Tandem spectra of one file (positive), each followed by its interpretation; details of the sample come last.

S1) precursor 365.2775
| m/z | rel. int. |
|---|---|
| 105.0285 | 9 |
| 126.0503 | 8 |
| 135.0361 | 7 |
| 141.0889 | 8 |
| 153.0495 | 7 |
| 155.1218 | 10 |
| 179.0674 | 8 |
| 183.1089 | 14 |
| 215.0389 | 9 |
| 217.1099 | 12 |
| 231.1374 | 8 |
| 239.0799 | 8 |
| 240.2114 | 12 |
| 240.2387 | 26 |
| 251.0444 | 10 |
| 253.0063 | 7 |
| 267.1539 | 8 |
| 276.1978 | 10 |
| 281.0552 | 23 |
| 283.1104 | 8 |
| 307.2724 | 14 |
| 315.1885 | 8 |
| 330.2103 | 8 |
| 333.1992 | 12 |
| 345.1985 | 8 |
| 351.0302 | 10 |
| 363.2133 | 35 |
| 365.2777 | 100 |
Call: Best ion formula, uncertain: C19H38N2NaO3+. A better scan would help confirm this. tR 220 s.

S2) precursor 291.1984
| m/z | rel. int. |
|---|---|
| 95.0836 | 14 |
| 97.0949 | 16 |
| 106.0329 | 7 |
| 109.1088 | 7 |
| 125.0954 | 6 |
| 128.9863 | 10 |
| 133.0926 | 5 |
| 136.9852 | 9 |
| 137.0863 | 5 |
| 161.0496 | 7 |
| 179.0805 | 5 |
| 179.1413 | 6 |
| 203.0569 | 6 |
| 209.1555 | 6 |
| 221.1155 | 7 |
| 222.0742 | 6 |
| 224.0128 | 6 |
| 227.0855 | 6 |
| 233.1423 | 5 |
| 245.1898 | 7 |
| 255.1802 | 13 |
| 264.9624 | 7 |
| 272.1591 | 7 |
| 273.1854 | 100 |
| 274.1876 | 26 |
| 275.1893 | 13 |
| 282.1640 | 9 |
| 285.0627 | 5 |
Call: Precursor loses H2O to 273.1854. Tentative formulas, best first: C15H31O3S+ (28% of fragment height). tR 223 s.

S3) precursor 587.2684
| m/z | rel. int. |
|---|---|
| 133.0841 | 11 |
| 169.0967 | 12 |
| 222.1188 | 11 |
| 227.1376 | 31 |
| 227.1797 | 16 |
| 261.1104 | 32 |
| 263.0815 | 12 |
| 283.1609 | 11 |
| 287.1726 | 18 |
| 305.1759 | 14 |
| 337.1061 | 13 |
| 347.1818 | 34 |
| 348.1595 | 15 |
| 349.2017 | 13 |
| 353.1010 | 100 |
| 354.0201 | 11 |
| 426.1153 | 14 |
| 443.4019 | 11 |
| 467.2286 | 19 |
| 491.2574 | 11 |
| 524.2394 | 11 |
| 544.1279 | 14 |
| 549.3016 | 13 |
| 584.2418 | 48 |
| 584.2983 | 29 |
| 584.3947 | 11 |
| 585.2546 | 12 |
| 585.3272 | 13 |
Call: Best ion formula, uncertain: C28H43O13+. This ion alone may not settle the call. tR 224 s.

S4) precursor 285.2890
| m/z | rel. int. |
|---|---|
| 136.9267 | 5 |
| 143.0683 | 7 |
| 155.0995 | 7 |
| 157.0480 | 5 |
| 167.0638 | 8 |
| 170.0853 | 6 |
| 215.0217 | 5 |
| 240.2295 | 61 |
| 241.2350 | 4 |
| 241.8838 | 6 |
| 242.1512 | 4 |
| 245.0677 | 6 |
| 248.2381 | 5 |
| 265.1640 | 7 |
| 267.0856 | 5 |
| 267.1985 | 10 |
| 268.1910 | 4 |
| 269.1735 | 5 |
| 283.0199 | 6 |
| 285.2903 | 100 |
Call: Ion C17H37N2O+, likely [M+H]+ of C17H36N2O; structure open. A better scan would help confirm this. tR 228 s.
Annotated peaks: 240.2295 C15H30NO+ (loss of C2H7N); 285.2903 precursor

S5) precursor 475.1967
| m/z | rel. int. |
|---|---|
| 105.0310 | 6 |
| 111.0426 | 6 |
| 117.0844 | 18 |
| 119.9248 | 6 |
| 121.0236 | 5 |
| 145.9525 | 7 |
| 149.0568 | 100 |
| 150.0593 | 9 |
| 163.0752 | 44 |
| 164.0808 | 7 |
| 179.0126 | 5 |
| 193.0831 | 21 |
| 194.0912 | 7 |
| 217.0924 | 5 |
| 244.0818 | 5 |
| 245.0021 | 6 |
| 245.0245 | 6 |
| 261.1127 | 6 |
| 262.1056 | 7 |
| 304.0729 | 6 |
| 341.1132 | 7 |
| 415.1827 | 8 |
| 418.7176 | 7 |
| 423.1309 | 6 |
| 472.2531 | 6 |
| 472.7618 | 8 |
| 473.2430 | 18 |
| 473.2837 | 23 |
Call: Best ion formula, uncertain: C25H31O9+. A better scan would help confirm this. Much of the strong signal is not assigned to this ion. tR 238 s.

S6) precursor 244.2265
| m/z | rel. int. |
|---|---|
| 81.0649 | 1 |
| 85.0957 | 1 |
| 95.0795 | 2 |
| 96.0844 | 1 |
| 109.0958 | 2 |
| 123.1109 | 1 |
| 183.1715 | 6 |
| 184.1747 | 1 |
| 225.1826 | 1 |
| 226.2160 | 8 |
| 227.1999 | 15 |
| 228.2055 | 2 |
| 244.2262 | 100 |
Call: Tentatively N-lauroylethanolamine, CCCCCCCCCCCC(=O)NCCO or a related isomer (C14H29NO2, [M+H]+). Class: Organonitrogen compounds. tR 246 s.
Chance of each structure for C14H29NO2 [M+H]+: 0.63 N-lauroylethanolamine, CCCCCCCCCCCC(=O)NCCO; 0.08 2-aminoethyl dodecanoate, CCCCCCCCCCCC(=O)OCCN; 0.29 none of these
Annotated peaks: 226.2160 C14H28NO+ (loss of H2O); 227.1999 C14H27O2+ (loss of NH3); 244.2262 precursor

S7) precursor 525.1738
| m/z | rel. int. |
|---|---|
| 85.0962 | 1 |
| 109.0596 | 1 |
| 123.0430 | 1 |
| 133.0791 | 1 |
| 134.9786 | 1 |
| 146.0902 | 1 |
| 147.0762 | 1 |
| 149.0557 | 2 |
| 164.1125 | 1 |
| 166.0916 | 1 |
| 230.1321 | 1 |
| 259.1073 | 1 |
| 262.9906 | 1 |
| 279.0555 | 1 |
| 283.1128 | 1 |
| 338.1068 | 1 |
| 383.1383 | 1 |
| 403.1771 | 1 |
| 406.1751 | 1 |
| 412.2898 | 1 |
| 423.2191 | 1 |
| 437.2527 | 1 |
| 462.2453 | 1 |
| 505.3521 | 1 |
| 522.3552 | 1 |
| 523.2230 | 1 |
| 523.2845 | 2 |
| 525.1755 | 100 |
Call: Ion formula C26H30NaO10+; adduct and structure open. This ion alone may not settle the call. tR 255 s.

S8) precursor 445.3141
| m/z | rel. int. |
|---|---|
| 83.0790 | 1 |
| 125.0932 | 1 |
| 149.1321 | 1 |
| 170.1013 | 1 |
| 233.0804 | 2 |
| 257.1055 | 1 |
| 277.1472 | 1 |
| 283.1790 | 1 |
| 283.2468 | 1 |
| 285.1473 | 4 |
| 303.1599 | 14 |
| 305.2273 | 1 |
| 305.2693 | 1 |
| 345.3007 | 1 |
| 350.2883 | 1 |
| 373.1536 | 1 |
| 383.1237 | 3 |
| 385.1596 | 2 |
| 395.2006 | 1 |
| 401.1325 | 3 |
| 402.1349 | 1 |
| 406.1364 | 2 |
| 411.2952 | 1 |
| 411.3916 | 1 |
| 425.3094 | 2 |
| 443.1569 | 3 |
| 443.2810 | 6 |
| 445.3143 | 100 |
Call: Precursor loses HF to 425.3094. Small ions: 149.1321 C11H17+. tR 263 s.

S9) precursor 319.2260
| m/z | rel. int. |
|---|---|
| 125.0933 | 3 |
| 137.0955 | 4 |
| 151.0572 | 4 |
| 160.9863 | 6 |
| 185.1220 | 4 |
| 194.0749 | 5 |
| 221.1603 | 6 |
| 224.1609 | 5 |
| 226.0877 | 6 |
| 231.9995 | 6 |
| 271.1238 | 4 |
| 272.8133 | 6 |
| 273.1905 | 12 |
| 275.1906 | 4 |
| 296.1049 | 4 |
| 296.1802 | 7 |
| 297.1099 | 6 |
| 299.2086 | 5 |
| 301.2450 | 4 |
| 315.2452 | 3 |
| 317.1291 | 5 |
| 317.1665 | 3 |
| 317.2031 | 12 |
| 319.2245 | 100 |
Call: Best ion formula, uncertain: C20H31O3+. A better scan would help confirm this. tR 266 s.

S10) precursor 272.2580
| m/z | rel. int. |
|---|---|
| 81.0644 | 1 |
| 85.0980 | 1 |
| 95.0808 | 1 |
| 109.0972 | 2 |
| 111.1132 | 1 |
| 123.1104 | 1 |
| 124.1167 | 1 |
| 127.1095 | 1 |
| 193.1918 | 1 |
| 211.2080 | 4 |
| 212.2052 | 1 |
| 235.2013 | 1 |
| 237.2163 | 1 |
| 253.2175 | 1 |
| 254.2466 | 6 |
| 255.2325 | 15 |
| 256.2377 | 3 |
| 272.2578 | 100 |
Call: Ion C16H34NO2+, likely [M+H]+ of C16H33NO2; structure open. A better scan would help confirm this. tR 272 s.
Chance of each structure for C16H33NO2 [M+H]+: 0.39 Myristoyl Ethanolamide, CCCCCCCCCCCCCC(=O)NCCO; 0.61 none of these
Annotated peaks: 127.1095 C8H15O+; 254.2466 C16H32NO+ (loss of H2O); 255.2325 C16H31O2+ (loss of NH3); 272.2578 precursor

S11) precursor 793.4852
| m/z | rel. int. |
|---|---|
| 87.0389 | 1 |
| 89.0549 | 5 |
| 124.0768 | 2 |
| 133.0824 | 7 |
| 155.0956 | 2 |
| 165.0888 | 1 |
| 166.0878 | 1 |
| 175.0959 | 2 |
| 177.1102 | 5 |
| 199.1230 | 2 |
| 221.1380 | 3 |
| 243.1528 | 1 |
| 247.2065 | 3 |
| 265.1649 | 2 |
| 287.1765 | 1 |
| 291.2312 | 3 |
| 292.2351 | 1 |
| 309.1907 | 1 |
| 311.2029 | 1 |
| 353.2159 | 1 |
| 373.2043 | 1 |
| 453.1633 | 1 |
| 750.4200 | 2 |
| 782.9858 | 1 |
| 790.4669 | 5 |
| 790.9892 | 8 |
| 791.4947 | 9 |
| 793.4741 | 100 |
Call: Small ions: 124.0768 C7H10NO+. tR 275 s.

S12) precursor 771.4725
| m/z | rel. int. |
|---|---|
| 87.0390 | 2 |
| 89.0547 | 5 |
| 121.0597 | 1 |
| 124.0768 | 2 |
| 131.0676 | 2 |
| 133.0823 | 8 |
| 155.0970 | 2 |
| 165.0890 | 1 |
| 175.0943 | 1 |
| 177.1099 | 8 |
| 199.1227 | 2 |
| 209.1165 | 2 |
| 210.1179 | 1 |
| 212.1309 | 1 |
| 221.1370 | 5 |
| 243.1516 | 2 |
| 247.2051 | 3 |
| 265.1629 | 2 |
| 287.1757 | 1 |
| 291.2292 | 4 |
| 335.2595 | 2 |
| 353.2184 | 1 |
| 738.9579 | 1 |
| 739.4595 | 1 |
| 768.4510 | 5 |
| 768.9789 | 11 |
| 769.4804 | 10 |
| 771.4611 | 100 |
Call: Small ions: 124.0768 C7H10NO+. tR 276 s.

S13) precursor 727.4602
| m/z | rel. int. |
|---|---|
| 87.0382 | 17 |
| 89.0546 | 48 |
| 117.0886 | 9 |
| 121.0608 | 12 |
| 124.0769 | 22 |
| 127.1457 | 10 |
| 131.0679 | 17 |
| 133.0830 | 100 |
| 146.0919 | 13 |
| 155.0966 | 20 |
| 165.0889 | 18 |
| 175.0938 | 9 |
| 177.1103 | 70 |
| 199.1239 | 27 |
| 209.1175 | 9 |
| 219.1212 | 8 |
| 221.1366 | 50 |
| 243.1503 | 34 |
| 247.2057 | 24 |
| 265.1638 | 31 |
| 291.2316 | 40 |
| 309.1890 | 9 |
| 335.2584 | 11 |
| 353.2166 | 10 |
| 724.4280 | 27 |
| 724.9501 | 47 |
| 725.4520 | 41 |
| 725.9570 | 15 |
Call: Best ion formula, uncertain: C37H68NaO12+. This spectrum alone may not be enough to confirm it. tR 276 s.

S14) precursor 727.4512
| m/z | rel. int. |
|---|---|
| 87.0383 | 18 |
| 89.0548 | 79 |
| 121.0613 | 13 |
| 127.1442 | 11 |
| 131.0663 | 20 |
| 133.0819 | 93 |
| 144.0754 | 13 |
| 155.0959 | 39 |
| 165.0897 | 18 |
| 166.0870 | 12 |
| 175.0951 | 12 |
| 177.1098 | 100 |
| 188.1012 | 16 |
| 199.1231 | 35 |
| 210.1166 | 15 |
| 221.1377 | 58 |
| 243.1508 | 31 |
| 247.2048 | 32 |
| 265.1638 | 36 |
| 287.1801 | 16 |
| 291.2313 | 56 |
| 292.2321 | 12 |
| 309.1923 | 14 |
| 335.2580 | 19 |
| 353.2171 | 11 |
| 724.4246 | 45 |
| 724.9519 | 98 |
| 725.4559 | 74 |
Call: Best ion formula, uncertain: C37H68NaO12+. This spectrum alone may not be enough to confirm it. tR 277 s.

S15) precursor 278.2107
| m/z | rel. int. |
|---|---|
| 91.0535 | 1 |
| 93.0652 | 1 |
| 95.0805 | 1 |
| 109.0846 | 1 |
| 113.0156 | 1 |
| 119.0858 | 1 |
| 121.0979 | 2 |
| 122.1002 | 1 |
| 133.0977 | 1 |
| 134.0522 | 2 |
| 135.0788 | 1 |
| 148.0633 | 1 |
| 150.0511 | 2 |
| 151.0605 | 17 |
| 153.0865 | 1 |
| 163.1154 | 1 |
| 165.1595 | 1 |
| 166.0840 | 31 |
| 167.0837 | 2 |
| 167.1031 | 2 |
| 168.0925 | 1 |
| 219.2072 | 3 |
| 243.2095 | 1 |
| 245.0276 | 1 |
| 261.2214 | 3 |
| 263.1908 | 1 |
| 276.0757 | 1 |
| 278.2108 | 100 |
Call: Tentatively 2-Ethylhexyl 4-(dimethylamino)benzoate, CCCCC(CC)COC(=O)c1ccc(N(C)C)cc1 (C17H27NO2, [M+H]+). A better scan would help confirm this. tR 312 s.
Chance of each structure for C17H27NO2 [M+H]+: 0.53 2-Ethylhexyl 4-(dimethylamino)benzoate, CCCCC(CC)COC(=O)c1ccc(N(C)C)cc1; 0.07 Terbucarb, CNC(=O)Oc1c(C(C)(C)C)cc(C)cc1C(C)(C)C; 0.40 none of these
Annotated peaks: 135.0788 C9H11O+; 166.0840 C9H12NO2+; 278.2108 precursor

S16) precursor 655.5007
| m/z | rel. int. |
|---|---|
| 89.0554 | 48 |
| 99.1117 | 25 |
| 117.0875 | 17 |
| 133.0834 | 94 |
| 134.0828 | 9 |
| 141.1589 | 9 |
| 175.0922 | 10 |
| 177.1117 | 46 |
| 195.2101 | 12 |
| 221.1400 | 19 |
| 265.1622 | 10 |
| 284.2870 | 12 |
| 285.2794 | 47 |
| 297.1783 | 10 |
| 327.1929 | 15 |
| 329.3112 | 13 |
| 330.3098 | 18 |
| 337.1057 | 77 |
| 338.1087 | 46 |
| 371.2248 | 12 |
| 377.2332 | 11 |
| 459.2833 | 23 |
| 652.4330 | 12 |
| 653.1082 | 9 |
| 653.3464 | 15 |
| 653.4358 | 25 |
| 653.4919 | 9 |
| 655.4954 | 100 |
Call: Best ion formula, uncertain: C34H71O11+. tR 316 s.

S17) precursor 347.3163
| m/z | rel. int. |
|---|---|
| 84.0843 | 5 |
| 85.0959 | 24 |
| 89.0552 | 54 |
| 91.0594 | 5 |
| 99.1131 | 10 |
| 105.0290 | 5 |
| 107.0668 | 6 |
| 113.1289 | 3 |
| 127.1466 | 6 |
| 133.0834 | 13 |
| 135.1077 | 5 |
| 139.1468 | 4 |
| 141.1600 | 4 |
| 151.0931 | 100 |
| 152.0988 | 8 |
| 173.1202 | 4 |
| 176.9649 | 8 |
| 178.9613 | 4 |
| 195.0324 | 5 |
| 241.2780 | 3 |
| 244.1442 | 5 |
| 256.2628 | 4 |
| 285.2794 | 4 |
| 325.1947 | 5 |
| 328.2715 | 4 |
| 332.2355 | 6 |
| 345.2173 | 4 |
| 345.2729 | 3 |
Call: Best ion formula, uncertain: C20H43O4+. A better scan would help confirm this. Much of the strong signal is not assigned to this ion. tR 321 s.

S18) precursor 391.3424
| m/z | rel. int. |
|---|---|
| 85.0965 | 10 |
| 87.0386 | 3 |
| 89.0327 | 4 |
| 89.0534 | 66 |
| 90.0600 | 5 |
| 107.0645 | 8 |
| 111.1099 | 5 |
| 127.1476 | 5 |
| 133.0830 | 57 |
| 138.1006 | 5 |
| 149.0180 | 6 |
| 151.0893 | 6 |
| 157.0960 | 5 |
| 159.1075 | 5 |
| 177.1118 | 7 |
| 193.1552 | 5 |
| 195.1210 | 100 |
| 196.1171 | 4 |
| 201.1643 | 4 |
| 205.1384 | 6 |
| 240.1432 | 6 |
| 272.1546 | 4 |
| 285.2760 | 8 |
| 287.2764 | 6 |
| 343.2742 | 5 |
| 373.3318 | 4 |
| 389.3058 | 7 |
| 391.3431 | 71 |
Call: Ion C22H47O5+, likely [M+H]+ of C22H46O5; structure open. tR 321 s.

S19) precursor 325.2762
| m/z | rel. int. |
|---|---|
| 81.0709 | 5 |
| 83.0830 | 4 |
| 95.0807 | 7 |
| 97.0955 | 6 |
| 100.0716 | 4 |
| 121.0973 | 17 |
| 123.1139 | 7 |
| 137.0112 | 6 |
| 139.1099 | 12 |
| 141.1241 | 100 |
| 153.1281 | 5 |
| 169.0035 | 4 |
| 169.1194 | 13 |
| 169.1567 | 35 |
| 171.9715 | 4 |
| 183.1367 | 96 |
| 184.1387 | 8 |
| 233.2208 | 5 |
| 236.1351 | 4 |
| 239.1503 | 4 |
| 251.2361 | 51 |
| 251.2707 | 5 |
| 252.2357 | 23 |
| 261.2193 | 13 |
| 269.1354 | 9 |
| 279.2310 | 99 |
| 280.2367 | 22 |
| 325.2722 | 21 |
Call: Ion formula C20H37O3+; adduct and structure open. tR 323 s.
Annotated peaks: 81.0709 C6H9+; 139.1099 C9H15O+; 153.1281 C10H17O+; 169.1567 C11H21O+; 183.1367 C11H19O2+; 251.2361 C17H31O+ (loss of C3H6O2); 251.2707 C18H35+ (loss of C2H2O3); 261.2193 C18H29O+ (loss of C2H8O2); 279.2310 C18H31O2+ (loss of C2H6O); 325.2722 precursor

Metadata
Organism or sample type: Homo sapiens
MS platform: maXis
Study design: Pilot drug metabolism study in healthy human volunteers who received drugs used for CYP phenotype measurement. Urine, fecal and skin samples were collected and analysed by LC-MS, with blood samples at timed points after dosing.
Sample metadata: material: skin; clinical group: healthy
Project: DrugMetabolism
